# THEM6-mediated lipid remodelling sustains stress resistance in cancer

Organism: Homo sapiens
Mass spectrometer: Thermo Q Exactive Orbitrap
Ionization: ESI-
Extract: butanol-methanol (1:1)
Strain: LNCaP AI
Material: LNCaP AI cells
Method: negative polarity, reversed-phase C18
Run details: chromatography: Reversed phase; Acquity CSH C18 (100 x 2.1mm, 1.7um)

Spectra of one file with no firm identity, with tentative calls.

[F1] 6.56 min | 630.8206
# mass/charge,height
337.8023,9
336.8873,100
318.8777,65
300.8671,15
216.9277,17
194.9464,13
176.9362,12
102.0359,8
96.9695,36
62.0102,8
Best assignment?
Reads as inorganic or metal-containing ion. (p = 0.80)

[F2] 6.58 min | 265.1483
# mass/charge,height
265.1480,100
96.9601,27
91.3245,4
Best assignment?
C12H25O4S-; most likely C12H26O4S as [M-H]-. No structure assigned. Class: Organic sulfuric acids and derivatives. A better scan would help confirm this. (p = 0.84).
Peak assignments: 96.9601 HO4S-; 265.1480 C12H25O4S- precursor
Candidates for C12H26O4S [M-H]-, with the chance of each: Dodecyl sulfate, CCCCCCCCCCCCOS(=O)(=O)O 28%; dodecan-5-yl hydrogen sulfate, CCCCCCCC(CCCC)OS(=O)(=O)O 4%; dodecan-4-yl hydrogen sulfate, CCCCCCCCC(CCC)OS(=O)(=O)O 3%; dodecan-6-yl hydrogen sulfate, CCCCCCC(CCCCC)OS(=O)(=O)O 3%; something else 62%

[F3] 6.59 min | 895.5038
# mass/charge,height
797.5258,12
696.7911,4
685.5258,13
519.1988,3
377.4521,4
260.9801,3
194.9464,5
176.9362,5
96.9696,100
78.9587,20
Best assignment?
Reads as salt cluster ion (C2H7NO8Cl11P2Na12-). (p = 0.53)

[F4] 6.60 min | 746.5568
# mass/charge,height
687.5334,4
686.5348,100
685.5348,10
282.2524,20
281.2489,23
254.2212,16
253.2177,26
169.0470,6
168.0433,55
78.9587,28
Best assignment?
Likely the lipid SM 34:2;O2 (C39H77N2O6P, [M+HCOO]-). The selected precursor is its M+1 isotope peak. (p = 0.70)

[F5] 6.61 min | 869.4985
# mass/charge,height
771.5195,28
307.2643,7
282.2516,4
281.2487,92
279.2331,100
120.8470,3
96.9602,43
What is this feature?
Likely the lipid PI 34:2 (C43H79O13P, [M+Cl]-). This ion alone may not settle the call. (p = 0.88).
Peak assignments: 279.2331 C18H31O2-; 281.2487 C18H33O2-; 307.2643 C20H35O2-; 771.5195 C43H76ClO9-

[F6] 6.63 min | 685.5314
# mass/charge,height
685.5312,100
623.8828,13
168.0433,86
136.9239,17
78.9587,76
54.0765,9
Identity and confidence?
Likely the lipid SM 33:2;O2 (C38H75N2O6P, [M-H]-). (p = 0.82).
Peak assignments: 78.9587 O3P-; 168.0433 C4H11NO4P-; 685.5312 C38H74N2O6P- precursor

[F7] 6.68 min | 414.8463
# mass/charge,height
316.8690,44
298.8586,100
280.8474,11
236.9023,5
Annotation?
Reads as inorganic or metal-containing ion. (p = 0.80)

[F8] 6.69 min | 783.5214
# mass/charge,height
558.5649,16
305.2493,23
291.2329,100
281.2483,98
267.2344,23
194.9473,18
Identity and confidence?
C43H76O10P-; most likely C43H77O10P as [M-H]-. No structure assigned. (p = 0.87).
Peak assignments: 281.2483 C18H33O2-; 291.2329 C19H31O2-; 305.2493 C20H33O2-

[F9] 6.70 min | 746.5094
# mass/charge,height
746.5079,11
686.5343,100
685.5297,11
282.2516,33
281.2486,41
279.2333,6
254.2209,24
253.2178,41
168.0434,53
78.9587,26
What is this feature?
The ion is C40H74O10P-. The selected precursor is its M+1 isotope peak.

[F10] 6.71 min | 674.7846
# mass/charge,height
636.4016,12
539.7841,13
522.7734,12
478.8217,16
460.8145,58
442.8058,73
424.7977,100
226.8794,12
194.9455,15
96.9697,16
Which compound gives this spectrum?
Reads as inorganic or metal-containing ion. (p = 0.80)

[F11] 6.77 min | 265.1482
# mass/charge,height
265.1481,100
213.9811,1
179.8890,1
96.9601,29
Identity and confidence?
Tentative composition C12H25O4S-. (p = 0.54).
Peak assignments: 96.9601 HO4S-; 265.1481 C12H25O4S- precursor
Candidates for C12H26O4S [M-H]-, with the chance of each: Dodecyl sulfate, CCCCCCCCCCCCOS(=O)(=O)O 30%; something else 70%

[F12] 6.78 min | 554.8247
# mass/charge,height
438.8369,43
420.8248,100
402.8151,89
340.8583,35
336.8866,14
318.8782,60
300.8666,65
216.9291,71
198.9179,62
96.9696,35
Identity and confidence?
Reads as inorganic or metal-containing ion. (p = 0.80)

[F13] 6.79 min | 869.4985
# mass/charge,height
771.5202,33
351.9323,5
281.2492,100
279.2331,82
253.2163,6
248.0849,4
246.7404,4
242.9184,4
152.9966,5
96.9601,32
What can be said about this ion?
Likely the lipid PI 34:2 (C43H79O13P, [M+Cl]-). This ion alone may not settle the call. (p = 0.87).
Peak assignments: 279.2331 C18H31O2-; 281.2492 C18H33O2-; 771.5202 C43H76ClO9-

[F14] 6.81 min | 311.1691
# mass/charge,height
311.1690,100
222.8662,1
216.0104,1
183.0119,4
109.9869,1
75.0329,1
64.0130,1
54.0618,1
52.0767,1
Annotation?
[M-H]- of C17H28O3S; a weak lead is C11-LAS, CCCCCCC(CCCC)c1ccc(S(=O)(=O)O)cc1 or something close to it.

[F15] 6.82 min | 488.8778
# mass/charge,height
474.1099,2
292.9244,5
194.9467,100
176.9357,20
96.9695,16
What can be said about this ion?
Reads as inorganic or metal-containing ion. (p = 0.80)

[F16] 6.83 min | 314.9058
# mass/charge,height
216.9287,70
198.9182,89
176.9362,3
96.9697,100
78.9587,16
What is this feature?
Reads as inorganic or metal-containing ion. (p = 0.80)

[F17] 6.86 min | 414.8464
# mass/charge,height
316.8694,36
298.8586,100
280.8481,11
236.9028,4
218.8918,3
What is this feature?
Reads as inorganic or metal-containing ion. (p = 0.80)

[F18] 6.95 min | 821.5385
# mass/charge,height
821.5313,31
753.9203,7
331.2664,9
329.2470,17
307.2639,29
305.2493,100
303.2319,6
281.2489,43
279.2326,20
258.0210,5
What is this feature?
Tentative composition C46H78O10P-.
Peak assignments: 279.2326 C18H31O2-; 281.2489 C18H33O2-; 305.2493 C20H33O2-; 307.2639 C20H35O2-; 821.5313 C46H78O10P- precursor

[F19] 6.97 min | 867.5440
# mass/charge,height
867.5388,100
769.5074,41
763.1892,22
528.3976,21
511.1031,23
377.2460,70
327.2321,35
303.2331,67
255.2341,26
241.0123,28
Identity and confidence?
Likely the lipid PI O-38:6 (C47H81O12P, [M-H]-).

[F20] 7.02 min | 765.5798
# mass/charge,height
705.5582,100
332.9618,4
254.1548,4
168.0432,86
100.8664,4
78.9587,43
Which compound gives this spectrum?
Likely the lipid SM 34:0;O3 (C39H81N2O7P, [M+HCOO]-). (p = 0.87).
Peak assignments: 78.9587 O3P-; 168.0432 C4H11NO4P-; 705.5582 C38H78N2O7P-

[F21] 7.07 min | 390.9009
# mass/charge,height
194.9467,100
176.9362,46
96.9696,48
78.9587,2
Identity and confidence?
Reads as inorganic or metal-containing ion. (p = 0.80)

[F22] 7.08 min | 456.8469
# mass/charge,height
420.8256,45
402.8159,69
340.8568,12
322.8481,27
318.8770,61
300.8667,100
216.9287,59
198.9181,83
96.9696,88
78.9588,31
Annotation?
Reads as inorganic or metal-containing ion. (p = 0.80)

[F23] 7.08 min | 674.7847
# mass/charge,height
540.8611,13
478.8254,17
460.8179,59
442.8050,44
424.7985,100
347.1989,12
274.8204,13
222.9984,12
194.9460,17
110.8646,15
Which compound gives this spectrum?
Reads as inorganic or metal-containing ion. (p = 0.80)

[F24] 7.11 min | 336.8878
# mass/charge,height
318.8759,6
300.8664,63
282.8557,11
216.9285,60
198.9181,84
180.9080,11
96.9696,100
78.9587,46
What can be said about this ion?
Reads as inorganic or metal-containing ion. (p = 0.80)

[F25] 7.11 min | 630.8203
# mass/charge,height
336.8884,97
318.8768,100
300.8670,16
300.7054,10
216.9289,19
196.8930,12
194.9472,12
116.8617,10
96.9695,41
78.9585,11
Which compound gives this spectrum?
Reads as inorganic or metal-containing ion. (p = 0.80)

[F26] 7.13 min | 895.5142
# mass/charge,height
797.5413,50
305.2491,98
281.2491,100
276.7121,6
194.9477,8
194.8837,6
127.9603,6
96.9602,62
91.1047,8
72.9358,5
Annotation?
Likely the lipid PI 36:3 (C45H81O13P, [M+Cl]-). This ion alone may not settle the call. (p = 0.87).
Peak assignments: 194.9477 CH5ClO7P-; 281.2491 C18H33O2-; 305.2491 C20H33O2-

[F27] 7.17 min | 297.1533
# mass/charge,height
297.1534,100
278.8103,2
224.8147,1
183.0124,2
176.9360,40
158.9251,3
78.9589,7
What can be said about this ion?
Reads as inorganic or metal-containing ion. (p = 0.80)

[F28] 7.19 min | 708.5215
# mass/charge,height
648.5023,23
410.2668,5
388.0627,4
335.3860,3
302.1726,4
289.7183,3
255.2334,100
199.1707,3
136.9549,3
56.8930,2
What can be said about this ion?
A weak lead: PC O-28:0, C36H74NO7P, [M+HCOO]-. (p = 0.53).
Peak assignments: 255.2334 C16H31O2-; 410.2668 C19H41NO6P-

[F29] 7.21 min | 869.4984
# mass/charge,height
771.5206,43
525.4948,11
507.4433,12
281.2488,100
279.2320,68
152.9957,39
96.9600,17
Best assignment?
Likely the lipid PI 34:2 (C43H79O13P, [M+Cl]-). This ion alone may not settle the call. (p = 0.89).
Peak assignments: 281.2488 C18H33O2-; 507.4433 C32H59O4-; 771.5206 C43H76ClO9-

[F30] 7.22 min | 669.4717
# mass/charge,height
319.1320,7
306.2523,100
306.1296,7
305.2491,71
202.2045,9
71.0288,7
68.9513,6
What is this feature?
The ion is C37H67NO7P-. The selected precursor is its M+1 isotope peak.

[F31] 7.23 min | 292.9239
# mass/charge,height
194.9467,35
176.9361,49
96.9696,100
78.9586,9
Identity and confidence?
Reads as inorganic or metal-containing ion. (p = 0.80)

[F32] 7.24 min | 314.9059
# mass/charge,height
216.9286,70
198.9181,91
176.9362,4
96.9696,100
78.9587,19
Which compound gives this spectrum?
Reads as inorganic or metal-containing ion. (p = 0.80)

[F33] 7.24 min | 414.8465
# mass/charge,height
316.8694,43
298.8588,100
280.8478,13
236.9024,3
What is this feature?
Reads as inorganic or metal-containing ion. (p = 0.80)

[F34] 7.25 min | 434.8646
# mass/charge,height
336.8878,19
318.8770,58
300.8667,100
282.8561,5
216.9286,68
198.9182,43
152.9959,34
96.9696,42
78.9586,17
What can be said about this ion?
Reads as inorganic or metal-containing ion. (p = 0.80)
